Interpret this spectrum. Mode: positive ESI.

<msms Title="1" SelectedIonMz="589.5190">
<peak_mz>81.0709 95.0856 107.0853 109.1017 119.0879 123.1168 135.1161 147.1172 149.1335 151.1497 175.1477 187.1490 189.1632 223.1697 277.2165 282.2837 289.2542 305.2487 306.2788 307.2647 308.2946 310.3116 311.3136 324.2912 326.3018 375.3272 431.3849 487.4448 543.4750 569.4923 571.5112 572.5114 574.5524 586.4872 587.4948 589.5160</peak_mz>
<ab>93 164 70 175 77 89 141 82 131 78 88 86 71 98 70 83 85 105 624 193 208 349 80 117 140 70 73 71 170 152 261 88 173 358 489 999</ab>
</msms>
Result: Tentative composition C38H69O4+. Eluted at 8.3 min.
